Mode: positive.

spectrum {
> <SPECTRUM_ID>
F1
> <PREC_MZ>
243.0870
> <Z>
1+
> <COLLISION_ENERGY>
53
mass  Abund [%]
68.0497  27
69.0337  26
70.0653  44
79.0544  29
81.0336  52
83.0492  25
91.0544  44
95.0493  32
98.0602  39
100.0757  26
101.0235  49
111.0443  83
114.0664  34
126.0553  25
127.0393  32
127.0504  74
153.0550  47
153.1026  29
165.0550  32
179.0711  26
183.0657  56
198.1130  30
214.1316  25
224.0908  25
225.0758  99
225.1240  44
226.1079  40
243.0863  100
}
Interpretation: Precursor loses H2O to 225.0758, C2H4O2 to 183.0657, C5H8O4 to 111.0443, C6H10O5 to 81.0336. Fragments with one fitting formula: 153.0550 C8H9O3+, 127.0504 C5H7N2O2+, 127.0393 C6H7O3+, 126.0553 C6H8NO2+, 114.0664 C4H8N3O+, 111.0443 C6H7O2+, 101.0235 C4H5O3+, 100.0757 C5H10NO+, 98.0602 C5H8NO+, 95.0493 C6H7O+, 91.0544 C7H7+, 83.0492 C5H7O+, 81.0336 C5H5O+, 79.0544 C6H7+, 70.0653 C4H8N+, 69.0337 C4H5O+, 68.0497 C4H6N+. The spectrum may be mixed. It comes off at 376 s.

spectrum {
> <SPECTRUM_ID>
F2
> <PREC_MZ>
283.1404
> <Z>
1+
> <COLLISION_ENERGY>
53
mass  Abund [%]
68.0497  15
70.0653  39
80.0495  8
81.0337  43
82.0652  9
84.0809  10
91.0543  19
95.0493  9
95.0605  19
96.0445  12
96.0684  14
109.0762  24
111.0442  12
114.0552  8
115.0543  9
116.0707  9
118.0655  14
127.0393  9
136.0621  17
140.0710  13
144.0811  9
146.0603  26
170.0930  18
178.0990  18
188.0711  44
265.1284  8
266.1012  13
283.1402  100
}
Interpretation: Ion formula probably C12H19N4O4+. The call may need more than this one scan. The spectrum may be mixed. It comes off at 376 s.
Peak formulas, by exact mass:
  283.1402 C12H19N4O4+ precursor
  188.0711 C11H10NO2+ (CH9N3O2 lost)
  170.0930 C7H12N3O2+ (C5H7NO2 lost)
  146.0603 C9H8NO+ (C3H11N3O3 lost)
  144.0811 C10H10N+ (C2H9N3O4 lost)
  140.0710 C7H10NO2+ (C5H9N3O2 lost)
  127.0393 C6H7O3+ (C6H12N4O lost)
  118.0655 C8H8N+ (C4H11N3O4 lost)
  116.0707 C5H10NO2+ (C7H9N3O2 lost)
  115.0543 C9H7+ (C3H12N4O4 lost)
  114.0552 C5H8NO2+ (C7H11N3O2 lost)
  111.0442 C6H7O2+ (C6H12N4O2 lost)
  109.0762 C6H9N2+ (C6H10N2O4 lost)
  96.0445 C5H6NO+ (C7H13N3O3 lost)
  95.0605 C5H7N2+ (C7H12N2O4 lost)
  95.0493 C6H7O+ (C6H12N4O3 lost)
  91.0543 C7H7+ (C5H12N4O4 lost)
  84.0809 C5H10N+ (C7H9N3O4 lost)
  82.0652 C5H8N+
  81.0337 C5H5O+
  80.0495 C5H6N+
  70.0653 C4H8N+
  68.0497 C4H6N+
Chance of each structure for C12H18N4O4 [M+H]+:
  CC(=O)NC(CCCNc1nc(C)cc(=O)[nH]1)C(=O)O (in silico): 0.11
  none of these: 0.89

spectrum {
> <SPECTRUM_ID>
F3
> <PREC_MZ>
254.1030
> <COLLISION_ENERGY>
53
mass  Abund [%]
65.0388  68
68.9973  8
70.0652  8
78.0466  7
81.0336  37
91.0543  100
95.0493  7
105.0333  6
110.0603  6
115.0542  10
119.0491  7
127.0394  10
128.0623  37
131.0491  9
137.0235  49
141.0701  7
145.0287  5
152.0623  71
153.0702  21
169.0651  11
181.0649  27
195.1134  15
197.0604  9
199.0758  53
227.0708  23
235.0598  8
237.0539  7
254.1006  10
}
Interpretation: Ion formula probably C12H16NO5+. The call may need more than this one scan. The spectrum may be mixed. It comes off at 376 s.
Peak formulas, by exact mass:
  254.1006 C12H16NO5+ precursor
  145.0287 C9H5O2+ (C3H11NO3 lost)
  141.0701 C11H9+ (CH7NO5 lost)
  137.0235 C7H5O3+ (C5H11NO2 lost)
  131.0491 C9H7O+ (C3H9NO4 lost)
  128.0623 C10H8+•
  127.0394 C6H7O3+ (C6H9NO2 lost)
  119.0491 C8H7O+ (C4H9NO4 lost)
  115.0542 C9H7+ (C3H9NO5 lost)
  110.0603 C6H8NO+ (C6H8O4 lost)
  105.0333 C7H5O+ (C5H11NO4 lost)
  95.0493 C6H7O+ (C6H9NO4 lost)
  91.0543 C7H7+ (C5H9NO5 lost)
  81.0336 C5H5O+ (C7H11NO4 lost)
  70.0652 C4H8N+ (C8H8O5 lost)
  68.9973 C3HO2+ (C9H15NO3 lost)
  65.0388 C5H5+ (C7H11NO5 lost)

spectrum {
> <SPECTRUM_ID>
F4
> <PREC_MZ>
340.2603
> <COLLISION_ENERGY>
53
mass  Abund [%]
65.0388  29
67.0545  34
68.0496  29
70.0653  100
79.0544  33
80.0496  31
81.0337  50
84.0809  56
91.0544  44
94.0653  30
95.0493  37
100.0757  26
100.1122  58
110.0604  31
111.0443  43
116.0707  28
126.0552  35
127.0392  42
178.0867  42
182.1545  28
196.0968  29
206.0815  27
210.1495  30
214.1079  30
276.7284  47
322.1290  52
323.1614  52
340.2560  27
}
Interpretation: Fragments with one fitting formula: 127.0392 C6H7O3+, 126.0552 C6H8NO2+, 116.0707 C5H10NO2+, 111.0443 C6H7O2+, 110.0604 C6H8NO+, 100.1122 C6H14N+, 100.0757 C5H10NO+, 95.0493 C6H7O+, 94.0653 C6H8N+, 91.0544 C7H7+, 84.0809 C5H10N+, 81.0337 C5H5O+, 80.0496 C5H6N+, 79.0544 C6H7+, 70.0653 C4H8N+, 68.0496 C4H6N+, 67.0545 C5H7+, 65.0388 C5H5+. Candidate ion formulas, none certain: C18H34N3O3+, score 0.44. The spectrum may be mixed. It comes off at 377 s.

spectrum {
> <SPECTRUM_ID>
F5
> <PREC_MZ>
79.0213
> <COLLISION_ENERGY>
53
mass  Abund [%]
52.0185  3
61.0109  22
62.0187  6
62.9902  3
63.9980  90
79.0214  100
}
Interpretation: [M+H]+ of C2H6OS; probably Dimethyl sulfoxide, C[S+](C)[O-] or a near isomer. It comes off at 379 s.
Peak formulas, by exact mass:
  79.0214 C2H7OS+ precursor
  61.0109 C2H5S+ (H2O lost)
Chance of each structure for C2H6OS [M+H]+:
  Dimethyl sulfoxide, C[S+](C)[O-]: 0.39
  none of these: 0.61

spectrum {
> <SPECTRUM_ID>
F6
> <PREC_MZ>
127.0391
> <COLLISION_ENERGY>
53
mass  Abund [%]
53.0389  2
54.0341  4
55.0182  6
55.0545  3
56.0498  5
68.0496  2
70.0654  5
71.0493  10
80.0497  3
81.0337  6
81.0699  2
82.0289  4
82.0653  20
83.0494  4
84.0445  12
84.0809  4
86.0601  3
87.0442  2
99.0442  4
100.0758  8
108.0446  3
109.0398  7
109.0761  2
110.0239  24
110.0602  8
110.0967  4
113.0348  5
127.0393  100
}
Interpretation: Precursor loses CO to 99.0442, CO2 to 83.0494, CH2O2 to 81.0337, C2H2O3 to 53.0389. Fragments with one fitting formula: 113.0348 C4H5N2O2+, 99.0442 C5H7O2+, 87.0442 C4H7O2+, 83.0494 C5H7O+, 82.0289 C4H4NO+, 81.0337 C5H5O+, 71.0493 C4H7O+, 55.0545 C4H7+, 55.0182 C3H3O+, 54.0341 C3H4N+, 53.0389 C4H5+. It comes off at 383 s.

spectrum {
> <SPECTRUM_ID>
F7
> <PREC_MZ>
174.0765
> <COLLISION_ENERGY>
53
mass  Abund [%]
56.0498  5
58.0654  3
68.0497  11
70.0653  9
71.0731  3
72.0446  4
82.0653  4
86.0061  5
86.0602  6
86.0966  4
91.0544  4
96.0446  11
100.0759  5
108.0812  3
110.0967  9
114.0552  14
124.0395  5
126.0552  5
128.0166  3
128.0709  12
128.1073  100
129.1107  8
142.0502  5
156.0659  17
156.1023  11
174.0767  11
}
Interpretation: C7H12NO4+; most likely C7H11NO4 as [M+H]+. No structure assigned. Much of the strong signal is not assigned to this ion. The spectrum may be mixed. It comes off at 384 s.

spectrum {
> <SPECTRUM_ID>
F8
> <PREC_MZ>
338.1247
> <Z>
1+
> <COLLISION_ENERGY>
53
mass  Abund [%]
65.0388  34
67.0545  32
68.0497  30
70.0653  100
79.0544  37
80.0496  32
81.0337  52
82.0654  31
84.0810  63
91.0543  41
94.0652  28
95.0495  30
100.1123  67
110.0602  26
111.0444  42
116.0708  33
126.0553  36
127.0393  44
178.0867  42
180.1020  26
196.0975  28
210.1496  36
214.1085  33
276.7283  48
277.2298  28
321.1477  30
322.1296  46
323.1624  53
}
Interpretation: Fragments with one fitting formula: 127.0393 C6H7O3+, 126.0553 C6H8NO2+, 116.0708 C5H10NO2+, 111.0444 C6H7O2+, 110.0602 C6H8NO+, 100.1123 C6H14N+, 95.0495 C6H7O+, 94.0652 C6H8N+, 91.0543 C7H7+, 84.0810 C5H10N+, 82.0654 C5H8N+, 81.0337 C5H5O+, 80.0496 C5H6N+, 79.0544 C6H7+, 70.0653 C4H8N+, 68.0497 C4H6N+, 67.0545 C5H7+, 65.0388 C5H5+. The spectrum may be mixed. It comes off at 385 s.

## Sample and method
Species named by the depositors: Mus musculus
Acquired on: Thermo Q Exactive Orbitrap
Sample: chromatography: HILIC; Merck SeQuant ZIC-pHILIC (150 x 2.1mm,5um); material: Feces
Data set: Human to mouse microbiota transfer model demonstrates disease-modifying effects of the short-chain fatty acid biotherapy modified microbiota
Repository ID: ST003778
